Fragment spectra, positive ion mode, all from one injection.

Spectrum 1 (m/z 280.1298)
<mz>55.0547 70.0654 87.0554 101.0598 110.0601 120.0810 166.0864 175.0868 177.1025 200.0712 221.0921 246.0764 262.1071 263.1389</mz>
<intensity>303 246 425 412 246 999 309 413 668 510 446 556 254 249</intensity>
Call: Likely asparaginyl-phenylalanine, NC(=O)CC(N)C(=O)NC(Cc1ccccc1)C(=O)O or a close isomer (C13H17N3O4, [M+H]+). Likely class: Carboxylic acids and derivatives. RT = 1.0 min.
Fragment ions: m/z 55.0547 C4H7+; m/z 70.0654 C4H8N+; m/z 87.0554 C3H7N2O+; m/z 101.0598 C5H9O2+; m/z 110.0601 C6H8NO+; m/z 120.0810 C8H10N+; m/z 166.0864 C9H12NO2+; m/z 175.0868 C10H11N2O+; m/z 177.1025 C10H13N2O+; m/z 200.0712 C12H10NO2+; m/z 221.0921 C11H13N2O3+
Structure candidates for C13H17N3O4 [M+H]+, most likely first: asparaginyl-phenylalanine, NC(=O)CC(N)C(=O)NC(Cc1ccccc1)C(=O)O, p=0.72; none of these, p=0.28

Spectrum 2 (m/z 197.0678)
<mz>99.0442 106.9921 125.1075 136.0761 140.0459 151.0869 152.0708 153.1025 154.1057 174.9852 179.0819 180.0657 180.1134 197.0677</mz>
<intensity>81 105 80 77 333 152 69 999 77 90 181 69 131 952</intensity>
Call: Ion C7H9N4O3+, likely [M+H]+ of C7H8N4O3; structure open. RT = 1.0 min

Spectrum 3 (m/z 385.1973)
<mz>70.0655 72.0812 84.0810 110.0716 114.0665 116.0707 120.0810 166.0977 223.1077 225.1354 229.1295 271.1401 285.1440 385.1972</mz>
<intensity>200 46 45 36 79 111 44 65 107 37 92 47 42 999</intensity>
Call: Fragments with one fitting formula: 166.0977 C8H12N3O+, 120.0810 C8H10N+, 116.0707 C5H10NO2+, 114.0665 C4H8N3O+, 110.0716 C5H8N3+, 84.0810 C5H10N+, 72.0812 C4H10N+, 70.0655 C4H8N+. Commonly read as 120.0810 (phenylalanine immonium), 110.0716 (histidine immonium), 84.0810 (lysine or pipecolate immonium), though other structures fit. Formula: undetermined. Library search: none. RT = 1.0 min

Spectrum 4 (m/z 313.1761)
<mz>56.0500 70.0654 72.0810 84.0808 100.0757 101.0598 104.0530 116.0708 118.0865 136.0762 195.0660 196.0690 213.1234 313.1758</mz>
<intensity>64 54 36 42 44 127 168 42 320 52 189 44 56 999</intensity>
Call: Ion formula probably C15H25N2O5+. RT = 1.0 min.
Fragment ions: m/z 56.0500 C3H6N+; m/z 70.0654 C4H8N+; m/z 72.0810 C4H10N+; m/z 84.0808 C5H10N+; m/z 100.0757 C5H10NO+; m/z 101.0598 C5H9O2+; m/z 116.0708 C5H10NO2+; m/z 118.0865 C5H12NO2+; m/z 136.0762 C8H10NO+; m/z 195.0660 C10H11O4+; m/z 213.1234 C10H17N2O3+; m/z 313.1758 C15H25N2O5+ (precursor)

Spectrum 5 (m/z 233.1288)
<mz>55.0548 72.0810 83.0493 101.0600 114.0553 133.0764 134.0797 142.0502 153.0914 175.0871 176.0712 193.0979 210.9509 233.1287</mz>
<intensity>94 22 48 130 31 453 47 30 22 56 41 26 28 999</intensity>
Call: Ion C13H17N2O2+, likely [M+H]+ of C13H16N2O2; structure open. RT = 1.0 min.
Fragment ions: m/z 55.0548 C4H7+; m/z 72.0810 C4H10N+; m/z 83.0493 C5H7O+; m/z 101.0600 C5H9O2+; m/z 114.0553 C5H8NO2+; m/z 133.0764 C8H9N2+; m/z 153.0914 C9H13O2+; m/z 175.0871 C10H11N2O+; m/z 176.0712 C10H10NO2+; m/z 193.0979 C10H13N2O2+; m/z 233.1287 C13H17N2O2+ (precursor)

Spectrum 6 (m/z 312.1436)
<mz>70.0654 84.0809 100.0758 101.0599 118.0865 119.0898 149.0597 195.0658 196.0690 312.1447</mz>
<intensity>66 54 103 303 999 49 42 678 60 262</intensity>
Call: Ion formula probably C15H22NO6+. RT = 1.1 min.
Fragment ions: m/z 70.0654 C4H8N+; m/z 84.0809 C5H10N+; m/z 100.0758 C5H10NO+; m/z 101.0599 C5H9O2+; m/z 118.0865 C5H12NO2+; m/z 149.0597 C9H9O2+; m/z 195.0658 C10H11O4+; m/z 312.1447 C15H22NO6+ (precursor)

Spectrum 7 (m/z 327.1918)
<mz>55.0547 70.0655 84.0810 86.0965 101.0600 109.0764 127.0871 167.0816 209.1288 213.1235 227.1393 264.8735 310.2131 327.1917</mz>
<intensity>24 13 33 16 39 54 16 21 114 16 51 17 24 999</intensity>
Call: Fragments with one fitting formula: 167.0816 C8H11N2O2+, 127.0871 C6H11N2O+, 109.0764 C6H9N2+, 101.0600 C5H9O2+, 86.0965 C5H12N+, 84.0810 C5H10N+, 70.0655 C4H8N+, 55.0547 C4H7+. Commonly read as 84.0810 (lysine or pipecolate immonium), though other structures fit. Ranked ion formulas (unconfirmed): C16H27N2O5+ 0.32. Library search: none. RT = 1.1 min

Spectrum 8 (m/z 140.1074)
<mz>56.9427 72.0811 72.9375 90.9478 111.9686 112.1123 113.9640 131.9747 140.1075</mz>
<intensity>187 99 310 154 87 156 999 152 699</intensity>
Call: Ion formula C8H14NO+; adduct and structure open. This ion alone may not settle the call. Some main peaks are unassigned, so the spectrum may be mixed. RT = 1.1 min

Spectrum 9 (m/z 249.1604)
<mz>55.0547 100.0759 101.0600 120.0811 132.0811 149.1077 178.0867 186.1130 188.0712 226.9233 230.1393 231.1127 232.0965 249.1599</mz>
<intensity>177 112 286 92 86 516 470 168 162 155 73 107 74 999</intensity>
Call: Ion formula probably C14H21N2O2+. This ion alone may not settle the call. RT = 1.1 min.
Fragment ions: m/z 55.0547 C4H7+; m/z 100.0759 C5H10NO+; m/z 101.0600 C5H9O2+; m/z 120.0811 C8H10N+; m/z 132.0811 C9H10N+; m/z 149.1077 C9H13N2+; m/z 178.0867 C10H12NO2+; m/z 249.1599 C14H21N2O2+ (precursor)

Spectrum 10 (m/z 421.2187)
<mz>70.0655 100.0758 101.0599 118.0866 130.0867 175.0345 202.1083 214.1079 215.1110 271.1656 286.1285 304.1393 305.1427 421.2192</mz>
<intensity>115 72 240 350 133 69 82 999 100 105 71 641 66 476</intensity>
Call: Fragments with one fitting formula: 130.0867 C6H12NO2+, 118.0866 C5H12NO2+, 101.0599 C5H9O2+, 100.0758 C5H10NO+, 70.0655 C4H8N+. Ranked ion formulas (unconfirmed): C18H33N2O9+ 0.43. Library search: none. RT = 1.2 min

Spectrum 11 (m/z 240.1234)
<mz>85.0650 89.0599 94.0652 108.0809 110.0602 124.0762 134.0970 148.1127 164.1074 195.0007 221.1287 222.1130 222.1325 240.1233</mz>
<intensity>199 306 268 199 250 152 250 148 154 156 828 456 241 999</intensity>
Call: Ion formula probably C12H18NO4+. RT = 1.2 min.
Fragment ions: m/z 85.0650 C5H9O+; m/z 89.0599 C4H9O2+; m/z 94.0652 C6H8N+; m/z 108.0809 C7H10N+; m/z 110.0602 C6H8NO+; m/z 124.0762 C7H10NO+; m/z 134.0970 C9H12N+; m/z 148.1127 C10H14N+; m/z 164.1074 C10H14NO+; m/z 222.1130 C12H16NO3+; m/z 240.1233 C12H18NO4+ (precursor)
Structure candidates for C12H17NO4 [M+H]+, most likely first: 1-(5-carboxypentyl)pyrraline, O=Cc1ccc(CO)n1CCCCCC(=O)O, p=0.07; O=C1C(O)C23CCCOC2OCC32CCCN12, p=0.04; Cc1ccc2n1CC1(CC(O)C(CO)O1)OC2, p=0.03; none of these, p=0.86

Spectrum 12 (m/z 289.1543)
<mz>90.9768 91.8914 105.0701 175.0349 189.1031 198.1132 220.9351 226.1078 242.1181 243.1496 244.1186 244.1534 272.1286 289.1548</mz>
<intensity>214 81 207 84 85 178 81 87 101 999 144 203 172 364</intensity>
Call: Ion C16H21N2O3+, likely [M+H]+ of C16H20N2O3; structure open. RT = 1.2 min.
Fragment ions: m/z 105.0701 C8H9+; m/z 189.1031 C11H13N2O+; m/z 198.1132 C10H16NO3+; m/z 242.1181 C15H16NO2+; m/z 243.1496 C15H19N2O+; m/z 272.1286 C16H18NO3+; m/z 289.1548 C16H21N2O3+ (precursor)

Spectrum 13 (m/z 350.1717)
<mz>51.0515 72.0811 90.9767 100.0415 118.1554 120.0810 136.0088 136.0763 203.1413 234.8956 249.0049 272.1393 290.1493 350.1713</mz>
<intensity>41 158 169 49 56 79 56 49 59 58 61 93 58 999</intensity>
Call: Ion formula probably C17H24N3O5+. This ion alone may not settle the call. RT = 1.3 min

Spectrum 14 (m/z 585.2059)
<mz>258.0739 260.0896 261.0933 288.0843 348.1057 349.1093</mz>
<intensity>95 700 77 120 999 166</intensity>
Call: Formula: undetermined. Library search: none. RT = 1.4 min

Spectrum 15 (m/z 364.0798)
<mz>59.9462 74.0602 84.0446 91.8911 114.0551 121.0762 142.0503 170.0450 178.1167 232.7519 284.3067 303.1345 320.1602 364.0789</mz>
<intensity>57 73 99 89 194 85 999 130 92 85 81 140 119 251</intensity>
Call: Ion formula probably C15H19KNO7+. This ion alone may not settle the call. RT = 1.4 min.
Fragment ions: m/z 74.0602 C3H8NO+; m/z 84.0446 C4H6NO+; m/z 114.0551 C5H8NO2+; m/z 142.0503 C6H8NO3+; m/z 170.0450 C7H8NO4+; m/z 364.0789 C15H19KNO7+ (precursor)

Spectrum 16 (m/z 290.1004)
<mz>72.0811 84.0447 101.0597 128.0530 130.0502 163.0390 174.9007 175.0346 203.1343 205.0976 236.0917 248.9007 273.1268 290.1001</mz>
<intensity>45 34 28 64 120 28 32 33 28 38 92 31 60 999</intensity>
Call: Ion formula probably C13H17NNaO5+. RT = 1.4 min.
Fragment ions: m/z 72.0811 C4H10N+; m/z 84.0447 C4H6NO+; m/z 101.0597 C5H9O2+; m/z 130.0502 C5H8NO3+; m/z 163.0390 C9H7O3+; m/z 236.0917 C12H14NO4+; m/z 290.1001 C13H17NNaO5+ (precursor)

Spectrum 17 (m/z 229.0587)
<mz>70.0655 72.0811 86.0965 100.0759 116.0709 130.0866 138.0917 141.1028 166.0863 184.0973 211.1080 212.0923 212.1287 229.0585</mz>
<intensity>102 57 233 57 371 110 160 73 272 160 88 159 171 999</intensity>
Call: Fragments with one fitting formula: 116.0709 C5H10NO2+, 72.0811 C4H10N+, 70.0655 C4H8N+. Commonly read as 70.0655 (proline immonium), though other structures fit. Formula: undetermined. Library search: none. RT = 1.4 min

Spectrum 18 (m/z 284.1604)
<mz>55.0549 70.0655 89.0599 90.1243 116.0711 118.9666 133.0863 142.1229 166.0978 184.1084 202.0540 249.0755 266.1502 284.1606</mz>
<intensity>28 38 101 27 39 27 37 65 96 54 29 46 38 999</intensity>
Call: Ion formula probably C13H22N3O4+. This ion alone may not settle the call. RT = 1.6 min.
Fragment ions: m/z 55.0549 C4H7+; m/z 70.0655 C4H8N+; m/z 89.0599 C4H9O2+; m/z 116.0711 C5H10NO2+; m/z 133.0863 C6H13O3+; m/z 142.1229 C8H16NO+; m/z 166.0978 C8H12N3O+; m/z 184.1084 C8H14N3O2+; m/z 266.1502 C13H20N3O3+; m/z 284.1606 C13H22N3O4+ (precursor)

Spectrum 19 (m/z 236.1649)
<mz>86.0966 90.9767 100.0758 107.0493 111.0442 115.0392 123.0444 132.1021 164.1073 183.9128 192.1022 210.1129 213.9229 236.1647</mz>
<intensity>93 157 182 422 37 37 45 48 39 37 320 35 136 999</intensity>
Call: Ion C14H22NO2+, likely [M+H]+ of C14H21NO2; structure open. RT = 1.7 min.
Fragment ions: m/z 86.0966 C5H12N+; m/z 100.0758 C5H10NO+; m/z 107.0493 C7H7O+; m/z 111.0442 C6H7O2+; m/z 123.0444 C7H7O2+; m/z 132.1021 C6H14NO2+; m/z 164.1073 C10H14NO+; m/z 192.1022 C11H14NO2+; m/z 236.1647 C14H22NO2+ (precursor)

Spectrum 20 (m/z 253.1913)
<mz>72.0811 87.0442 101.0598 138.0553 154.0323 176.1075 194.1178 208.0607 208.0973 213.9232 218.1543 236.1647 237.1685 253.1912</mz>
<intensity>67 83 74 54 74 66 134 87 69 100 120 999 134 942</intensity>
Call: Ion formula probably C14H25N2O2+. RT = 1.7 min.
Fragment ions: m/z 72.0811 C4H10N+; m/z 87.0442 C4H7O2+; m/z 101.0598 C5H9O2+; m/z 138.0553 C7H8NO2+; m/z 176.1075 C11H14NO+; m/z 194.1178 C11H16NO2+; m/z 218.1543 C14H20NO+; m/z 236.1647 C14H22NO2+; m/z 253.1912 C14H25N2O2+ (precursor)

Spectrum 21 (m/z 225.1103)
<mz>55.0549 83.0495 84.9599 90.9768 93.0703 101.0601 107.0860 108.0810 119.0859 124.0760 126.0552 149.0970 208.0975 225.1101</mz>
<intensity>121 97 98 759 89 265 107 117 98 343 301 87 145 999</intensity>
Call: Ion formula C10H18NaO4+; adduct and structure open. This ion alone may not settle the call. RT = 1.8 min

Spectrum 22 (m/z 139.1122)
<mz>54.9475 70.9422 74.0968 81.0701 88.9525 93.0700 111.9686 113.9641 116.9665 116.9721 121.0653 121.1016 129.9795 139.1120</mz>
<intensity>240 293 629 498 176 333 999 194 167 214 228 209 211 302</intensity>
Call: Ion formula probably C9H15O+. Some main peaks are unassigned, so the spectrum may be mixed. RT = 1.8 min

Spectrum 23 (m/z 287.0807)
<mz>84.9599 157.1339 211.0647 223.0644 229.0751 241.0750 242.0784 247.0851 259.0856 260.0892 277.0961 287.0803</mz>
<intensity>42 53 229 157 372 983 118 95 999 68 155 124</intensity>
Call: Losses from the precursor: CO to 259.0856, CH2O2 to 241.0750, CH2O2 + H2O to 223.0644. Ranked ion formulas (unconfirmed): C10H15N4O4S+ 0.17. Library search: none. RT = 1.8 min

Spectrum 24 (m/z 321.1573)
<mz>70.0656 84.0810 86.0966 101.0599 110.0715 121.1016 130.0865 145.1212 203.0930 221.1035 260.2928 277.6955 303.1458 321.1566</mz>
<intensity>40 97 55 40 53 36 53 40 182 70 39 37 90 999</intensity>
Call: Losses from the precursor: H2O to 303.1458. Fragments with one fitting formula: 130.0865 C6H12NO2+, 121.1016 C9H13+, 110.0715 C5H8N3+, 101.0599 C5H9O2+, 86.0966 C5H12N+, 84.0810 C5H10N+, 70.0656 C4H8N+. Commonly read as 110.0715 (histidine immonium), 86.0966 (leucine or isoleucine immonium), 84.0810 (lysine or pipecolate immonium), though other structures fit. Formula: undetermined. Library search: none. RT = 1.8 min

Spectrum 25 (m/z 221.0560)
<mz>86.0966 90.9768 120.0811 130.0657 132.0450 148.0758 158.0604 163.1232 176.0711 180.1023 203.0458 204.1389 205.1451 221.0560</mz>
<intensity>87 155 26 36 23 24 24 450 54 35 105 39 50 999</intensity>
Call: Losses from the precursor: H2O to 203.0458. Formula: undetermined. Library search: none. RT = 1.9 min

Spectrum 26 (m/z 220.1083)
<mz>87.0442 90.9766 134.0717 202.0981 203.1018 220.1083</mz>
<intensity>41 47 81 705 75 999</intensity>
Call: Tentatively 4-(1H-benzimidazol-2-ylamino)butanoic acid, O=C(O)CCCNc1nc2ccccc2[nH]1 (C11H13N3O2, [M+H]+). RT = 2.0 min.
Fragment ions: m/z 87.0442 C4H7O2+; m/z 134.0717 C7H8N3+; m/z 202.0981 C11H12N3O+; m/z 220.1083 C11H14N3O2+ (precursor)
Structure candidates for C11H13N3O2 [M+H]+, most likely first: 4-(1H-benzimidazol-2-ylamino)butanoic acid, O=C(O)CCCNc1nc2ccccc2[nH]1, p=0.61; none of these, p=0.39

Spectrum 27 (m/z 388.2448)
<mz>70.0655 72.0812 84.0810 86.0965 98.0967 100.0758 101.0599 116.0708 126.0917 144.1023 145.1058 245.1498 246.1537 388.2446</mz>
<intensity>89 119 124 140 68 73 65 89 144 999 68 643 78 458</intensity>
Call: Ion formula probably C18H34N3O6+. This ion alone may not settle the call. RT = 2.1 min.
Fragment ions: m/z 70.0655 C4H8N+; m/z 72.0812 C4H10N+; m/z 84.0810 C5H10N+; m/z 86.0965 C5H12N+; m/z 98.0967 C6H12N+; m/z 100.0758 C5H10NO+; m/z 101.0599 C5H9O2+; m/z 116.0708 C5H10NO2+; m/z 126.0917 C7H12NO+; m/z 144.1023 C7H14NO2+; m/z 245.1498 C11H21N2O4+; m/z 388.2446 C18H34N3O6+ (precursor)

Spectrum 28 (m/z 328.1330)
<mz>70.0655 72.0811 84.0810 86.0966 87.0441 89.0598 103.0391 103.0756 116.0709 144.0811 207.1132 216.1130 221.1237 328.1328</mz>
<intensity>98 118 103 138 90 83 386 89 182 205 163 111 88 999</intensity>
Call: Fragments with one fitting formula: 144.0811 C10H10N+, 116.0709 C5H10NO2+, 103.0756 C5H11O2+, 103.0391 C4H7O3+, 89.0598 C4H9O2+, 87.0441 C4H7O2+, 86.0966 C5H12N+, 84.0810 C5H10N+, 72.0811 C4H10N+, 70.0655 C4H8N+. Commonly read as 89.0598 (polyethylene glycol unit), 86.0966 (leucine or isoleucine immonium), 84.0810 (lysine or pipecolate immonium), though other structures fit. Ranked ion formulas (unconfirmed): C14H22N3O4S+ 0.49. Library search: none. RT = 2.1 min

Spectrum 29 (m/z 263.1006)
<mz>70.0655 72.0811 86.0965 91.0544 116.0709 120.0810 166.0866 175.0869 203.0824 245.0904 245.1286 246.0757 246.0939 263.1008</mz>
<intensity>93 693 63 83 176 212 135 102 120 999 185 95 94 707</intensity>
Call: Ion formula probably C11H16N2NaO4+. This ion alone may not settle the call. RT = 2.1 min.
Fragment ions: m/z 70.0655 C4H8N+; m/z 72.0811 C4H10N+; m/z 86.0965 C5H12N+; m/z 91.0544 C7H7+; m/z 116.0709 C5H10NO2+; m/z 120.0810 C8H10N+; m/z 166.0866 C9H12NO2+; m/z 175.0869 C10H11N2O+; m/z 203.0824 C11H11N2O2+; m/z 245.0904 C11H14N2NaO3+; m/z 263.1008 C11H16N2NaO4+ (precursor)

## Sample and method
Source: Homo sapiens
Acquired on: Q Exactive
Study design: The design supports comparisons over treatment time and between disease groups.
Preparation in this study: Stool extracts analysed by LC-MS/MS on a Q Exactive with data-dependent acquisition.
Run details: time: week 2; material: feces; clinical group: inflammatory bowel disease
Data set: Untargeted Metabolomics Samples UCSD
Repository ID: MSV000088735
